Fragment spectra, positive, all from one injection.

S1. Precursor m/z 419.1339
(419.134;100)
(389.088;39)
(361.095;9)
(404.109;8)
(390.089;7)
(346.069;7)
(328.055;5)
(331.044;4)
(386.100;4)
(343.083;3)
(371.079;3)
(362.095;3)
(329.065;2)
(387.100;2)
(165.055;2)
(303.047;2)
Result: Ion C21H23O9+, likely [M+H]+ of C21H22O9; structure open. Likely class: Flavonoids. A better scan would help confirm this. Confidence 0.75. RT 5.7 min.
Fragment ions: 419.134 C21H23O9+ (precursor) | 389.088 C19H17O9+ (C2H6 lost) | 346.069 C17H14O8+• | 331.044 C16H11O8+ (C5H12O lost) | 329.065 C17H13O7+ (C4H10O2 lost) | 165.055 C9H9O3+

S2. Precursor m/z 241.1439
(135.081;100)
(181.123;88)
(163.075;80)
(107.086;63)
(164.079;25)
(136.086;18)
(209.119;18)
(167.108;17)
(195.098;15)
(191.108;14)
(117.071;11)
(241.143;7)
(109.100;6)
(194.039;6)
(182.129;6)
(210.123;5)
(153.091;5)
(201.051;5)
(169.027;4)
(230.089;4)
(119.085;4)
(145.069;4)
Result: Ion formula probably C13H21O4+. A better scan would help confirm this. Confidence 0.87. RT 5.7 min.
Fragment ions: 241.143 C13H21O4+ (precursor) | 191.108 C12H15O2+ (CH6O2 lost) | 163.075 C10H11O2+ (C3H10O2 lost) | 153.091 C9H13O2+ (C4H8O2 lost) | 135.081 C9H11O+ (C4H10O3 lost) | 119.085 C9H11+ (C4H10O4 lost) | 117.071 C9H9+ (C4H12O4 lost) | 109.100 C8H13+ (C5H8O4 lost) | 107.086 C8H11+ (C5H10O4 lost)

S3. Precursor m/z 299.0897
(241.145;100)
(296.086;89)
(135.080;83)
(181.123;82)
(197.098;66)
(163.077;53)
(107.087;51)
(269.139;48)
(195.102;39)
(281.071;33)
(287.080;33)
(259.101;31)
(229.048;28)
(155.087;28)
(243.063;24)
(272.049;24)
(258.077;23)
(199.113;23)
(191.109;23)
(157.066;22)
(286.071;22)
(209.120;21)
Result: Ion formula probably C15H16NaO5+. A better scan would help confirm this. Some main peaks are unassigned, so the spectrum may be mixed. RT 5.7 min.

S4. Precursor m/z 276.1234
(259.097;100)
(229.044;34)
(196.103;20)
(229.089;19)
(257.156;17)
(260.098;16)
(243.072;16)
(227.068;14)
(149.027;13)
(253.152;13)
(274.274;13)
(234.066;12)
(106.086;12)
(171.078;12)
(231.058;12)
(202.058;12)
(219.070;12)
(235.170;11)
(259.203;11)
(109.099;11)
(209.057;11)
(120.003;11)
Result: Ion formula probably C15H18NO4+. Some main peaks are unassigned, so the spectrum may be mixed. RT 5.8 min.

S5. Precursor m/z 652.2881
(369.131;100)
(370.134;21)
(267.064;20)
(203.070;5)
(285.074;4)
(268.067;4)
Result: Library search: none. Candidate ion formulas, none certain: C30H48NNaO11P+ 0.10. RT 5.8 min.

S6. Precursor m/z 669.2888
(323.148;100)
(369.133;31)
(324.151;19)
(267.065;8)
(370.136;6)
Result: Ion formula probably C34H46NaO12+. Confidence 0.54. RT 5.8 min.
Fragment ions: 369.133 C21H21O6+ | 323.148 C17H23O6+ | 267.065 C16H11O4+

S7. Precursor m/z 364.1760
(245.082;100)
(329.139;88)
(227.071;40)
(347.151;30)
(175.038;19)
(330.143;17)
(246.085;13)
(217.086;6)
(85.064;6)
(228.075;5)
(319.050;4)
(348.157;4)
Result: Tentatively CC(C)CC(=O)OC1C(O)c2c(ccc3ccc(=O)oc23)OC1(C)C or a related isomer (C19H22O6, [M+NH4]+). Likely class: Coumarins and derivatives. Confidence 0.51. RT 5.9 min.
Fragment ions: 329.139 C19H21O5+ (H2O + NH3 lost) | 245.082 C14H13O4+ (C5H13NO2 lost) | 217.086 C13H13O3+ (C6H13NO3 lost) | 175.038 C10H7O3+ (C9H19NO3 lost) | 85.064 C5H9O+
Chance of each structure for C19H22O6 [M+NH4]+: CC(C)CC(=O)OC1C(O)c2c(ccc3ccc(=O)oc23)OC1(C)C, p=34% | CC(C)CC(=O)OC1c2c(ccc3ccc(=O)oc23)OC(C)(C)C1O, p=8% | CCC(C)C(=O)OC1C(O)c2c(ccc3ccc(=O)oc23)OC1(C)C, p=6% | CCC(C)C(=O)OC1c2c(ccc3ccc(=O)oc23)OC(C)(C)C1O, p=3% | none of these, p=49%

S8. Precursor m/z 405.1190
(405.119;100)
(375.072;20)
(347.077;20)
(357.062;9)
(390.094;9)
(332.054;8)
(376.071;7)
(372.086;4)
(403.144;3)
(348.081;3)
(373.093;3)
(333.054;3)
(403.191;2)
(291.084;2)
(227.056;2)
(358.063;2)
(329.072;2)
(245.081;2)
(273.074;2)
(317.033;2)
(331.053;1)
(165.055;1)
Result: Tentatively 5,7-Dihydroxy-3,6,8,3',4'-pentamethoxyflavone, COc1ccc(-c2oc3c(OC)c(O)c(OC)c(O)c3c(=O)c2OC)cc1OC or a related isomer (C20H20O9, [M+H]+). Likely class: Flavonoids. Confidence 0.51. RT 5.9 min.
Fragment ions: 405.119 C20H21O9+ (precursor) | 390.094 C19H18O9+• | 375.072 C18H15O9+ (C2H6 lost) | 373.093 C19H17O8+ (CH4O lost) | 347.077 C17H15O8+ (C3H6O lost) | 245.081 C14H13O4+ (C6H8O5 lost) | 227.056 C10H11O6+ (C10H10O3 lost) | 165.055 C9H9O3+
Chance of each structure for C20H20O9 [M+H]+: COc1ccc(-c2oc3c(OC)c(OC)c(O)c(O)c3c(=O)c2OC)cc1OC, p=16% | 5,7-Dihydroxy-3,6,8,3',4'-pentamethoxyflavone, COc1ccc(-c2oc3c(OC)c(O)c(OC)c(O)c3c(=O)c2OC)cc1OC, p=11% | 3,5-dihydroxy-6,7,8,3',4'-pentamethoxyflavone, COc1ccc(-c2oc3c(OC)c(OC)c(OC)c(O)c3c(=O)c2O)cc1OC, p=4% | none of these, p=69%

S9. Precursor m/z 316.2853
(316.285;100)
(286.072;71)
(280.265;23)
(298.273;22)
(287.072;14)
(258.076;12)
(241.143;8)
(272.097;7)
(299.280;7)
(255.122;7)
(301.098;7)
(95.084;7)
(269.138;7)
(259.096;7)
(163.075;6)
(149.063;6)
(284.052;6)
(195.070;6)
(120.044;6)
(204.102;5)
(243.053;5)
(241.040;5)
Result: Composition C18H38NO3+; not identified further. RT 5.9 min.

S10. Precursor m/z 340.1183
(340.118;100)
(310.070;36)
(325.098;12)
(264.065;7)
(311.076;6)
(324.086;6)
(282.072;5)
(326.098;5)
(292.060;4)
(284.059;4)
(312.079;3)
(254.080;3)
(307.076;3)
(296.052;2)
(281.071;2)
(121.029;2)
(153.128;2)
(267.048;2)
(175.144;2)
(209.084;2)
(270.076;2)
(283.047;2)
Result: Ion C19H18NO5+, likely [M+H]+ of C19H17NO5; structure open. Confidence 0.79. RT 5.9 min.
Fragment ions: 340.118 C19H18NO5+ (precursor) | 310.070 C17H12NO5+ (C2H6 lost) | 292.060 C17H10NO4+ (C2H8O lost) | 270.076 C15H12NO4+ (C4H6O lost) | 264.065 C16H10NO3+ (C3H8O2 lost) | 121.029 C7H5O2+

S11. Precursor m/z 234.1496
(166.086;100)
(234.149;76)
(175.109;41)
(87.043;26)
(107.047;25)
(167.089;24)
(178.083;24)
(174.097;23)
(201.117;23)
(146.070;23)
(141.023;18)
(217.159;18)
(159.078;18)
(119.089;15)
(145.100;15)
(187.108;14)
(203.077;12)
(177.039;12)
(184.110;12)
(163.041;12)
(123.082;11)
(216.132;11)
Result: Ion formula probably C14H20NO2+. Some main peaks are unassigned, so the spectrum may be mixed. RT 5.9 min.

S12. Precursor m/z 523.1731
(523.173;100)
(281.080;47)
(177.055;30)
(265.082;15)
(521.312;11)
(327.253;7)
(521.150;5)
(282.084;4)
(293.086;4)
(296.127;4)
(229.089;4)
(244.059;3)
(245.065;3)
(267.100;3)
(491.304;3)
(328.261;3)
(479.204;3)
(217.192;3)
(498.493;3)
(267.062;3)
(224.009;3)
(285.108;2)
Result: Ion C30H28NaO7+, likely [M+Na]+ of C30H28O7; structure open. A better scan would help confirm this. Confidence 0.77. RT 6.0 min.
Fragment ions: 523.173 C30H28NaO7+ (precursor) | 281.080 C15H14NaO4+ | 267.100 C15H16NaO3+ | 245.065 C10H13O7+ | 177.055 C10H9O3+

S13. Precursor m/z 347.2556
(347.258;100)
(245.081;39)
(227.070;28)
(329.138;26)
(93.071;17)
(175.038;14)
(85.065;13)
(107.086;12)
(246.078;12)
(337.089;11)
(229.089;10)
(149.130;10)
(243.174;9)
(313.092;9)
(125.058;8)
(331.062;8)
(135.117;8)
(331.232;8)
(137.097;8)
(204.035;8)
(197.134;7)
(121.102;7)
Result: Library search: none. No confident formula. Small ions: 137.097 C9H13O+, 135.117 C10H15+, 121.102 C9H13+, 107.086 C8H11+, 93.071 C7H9+, 85.065 C5H9O+. RT 6.0 min.

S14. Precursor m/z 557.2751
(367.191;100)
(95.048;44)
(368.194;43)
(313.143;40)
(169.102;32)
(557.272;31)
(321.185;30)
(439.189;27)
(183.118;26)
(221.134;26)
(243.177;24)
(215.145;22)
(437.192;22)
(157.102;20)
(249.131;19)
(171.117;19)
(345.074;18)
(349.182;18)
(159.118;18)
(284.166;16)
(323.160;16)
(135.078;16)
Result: Ion formula probably C31H41O9+. A better scan would help confirm this. RT 6.0 min.

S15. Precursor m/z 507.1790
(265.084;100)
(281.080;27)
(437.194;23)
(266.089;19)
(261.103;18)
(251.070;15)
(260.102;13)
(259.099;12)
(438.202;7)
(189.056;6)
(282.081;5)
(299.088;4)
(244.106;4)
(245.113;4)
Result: Ion formula probably C30H28NaO6+. Confidence 0.53. RT 6.1 min.
Fragment ions: 281.080 C17H13O4+ | 265.084 C15H14NaO3+ | 260.102 C13H17NaO4+• | 251.070 C16H11O3+ | 189.056 C11H9O3+

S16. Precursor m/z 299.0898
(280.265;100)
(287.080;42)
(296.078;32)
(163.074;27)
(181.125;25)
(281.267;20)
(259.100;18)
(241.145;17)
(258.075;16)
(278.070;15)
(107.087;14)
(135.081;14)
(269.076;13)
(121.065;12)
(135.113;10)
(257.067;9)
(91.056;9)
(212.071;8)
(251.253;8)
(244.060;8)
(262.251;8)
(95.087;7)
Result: Ion formula probably C15H16NaO5+. A better scan would help confirm this. Some main peaks are unassigned, so the spectrum may be mixed. RT 6.1 min.

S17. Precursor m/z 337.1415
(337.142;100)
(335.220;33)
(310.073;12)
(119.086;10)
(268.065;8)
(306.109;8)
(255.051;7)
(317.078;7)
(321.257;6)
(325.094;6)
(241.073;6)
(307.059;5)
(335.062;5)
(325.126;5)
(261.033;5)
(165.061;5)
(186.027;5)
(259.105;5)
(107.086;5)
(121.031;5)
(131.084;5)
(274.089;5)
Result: Ion formula probably C16H26KO5+. RT 6.2 min.

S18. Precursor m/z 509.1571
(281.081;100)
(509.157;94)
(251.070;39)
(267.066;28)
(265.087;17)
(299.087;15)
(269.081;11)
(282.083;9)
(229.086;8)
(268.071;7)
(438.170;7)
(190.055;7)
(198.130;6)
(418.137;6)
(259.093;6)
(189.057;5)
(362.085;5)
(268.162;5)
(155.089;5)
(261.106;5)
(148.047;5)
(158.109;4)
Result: Ion C29H26NaO7+, likely [M+Na]+ of C29H26O7; structure open. A better scan would help confirm this. Confidence 0.86. RT 6.2 min.
Fragment ions: 509.157 C29H26NaO7+ (precursor) | 281.081 C17H13O4+ | 269.081 C16H13O4+ | 267.066 C16H11O4+ | 251.070 C16H11O3+ | 229.086 C14H13O3+

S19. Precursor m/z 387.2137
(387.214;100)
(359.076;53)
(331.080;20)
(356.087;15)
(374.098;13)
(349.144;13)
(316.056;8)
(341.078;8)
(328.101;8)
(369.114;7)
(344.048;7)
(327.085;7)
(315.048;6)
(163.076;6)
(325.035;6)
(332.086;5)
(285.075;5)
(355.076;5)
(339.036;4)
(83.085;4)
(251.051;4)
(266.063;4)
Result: Ion formula probably C21H32NaO5+. A better scan would help confirm this. Some main peaks are unassigned, so the spectrum may be mixed. RT 6.2 min.

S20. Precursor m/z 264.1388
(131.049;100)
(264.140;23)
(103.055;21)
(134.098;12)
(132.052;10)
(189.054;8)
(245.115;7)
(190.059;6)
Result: Ion formula probably C18H18NO+. Confidence 0.68. RT 6.2 min.
Fragment ions: 264.140 C18H18NO+ (precursor) | 131.049 C9H7O+ (C9H11N lost) | 103.055 C8H7+ (C10H11NO lost)

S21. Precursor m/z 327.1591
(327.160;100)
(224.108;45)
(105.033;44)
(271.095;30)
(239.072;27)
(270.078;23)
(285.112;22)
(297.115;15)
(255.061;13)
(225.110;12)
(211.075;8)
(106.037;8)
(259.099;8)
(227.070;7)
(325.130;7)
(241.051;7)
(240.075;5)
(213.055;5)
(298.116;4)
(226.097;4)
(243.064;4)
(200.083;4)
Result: Composition C20H23O4+; not identified further. A better scan would help confirm this. RT 6.2 min.

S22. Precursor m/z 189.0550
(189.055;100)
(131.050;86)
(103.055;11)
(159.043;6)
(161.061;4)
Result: Composition C11H9O3+; not identified further. A better scan would help confirm this. Confidence 0.93. RT 6.2 min.
Fragment ions: 189.055 C11H9O3+ (precursor) | 131.050 C9H7O+ (C2H2O2 lost) | 103.055 C8H7+ (C3H2O3 lost)
Chance of each structure: benzo[f][1,3]benzodioxol-5-ol, Oc1cccc2cc3c(cc12)OCO3 as [M+H]+, p=4% | 3-(1,3-benzodioxol-5-yl)-2-methylprop-2-enoic acid, CC(=Cc1ccc2c(c1)OCO2)C(=O)O as [M+H-H2O]+, p=4% | 4-(1,3-benzodioxol-5-yl)but-3-yn-2-one, CC(=O)C#Cc1ccc2c(c1)OCO2 as [M+H]+, p=4% | none of these, p=88%

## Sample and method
Species: Citrus sinensis
Acquired on: maXis 4G
Preparation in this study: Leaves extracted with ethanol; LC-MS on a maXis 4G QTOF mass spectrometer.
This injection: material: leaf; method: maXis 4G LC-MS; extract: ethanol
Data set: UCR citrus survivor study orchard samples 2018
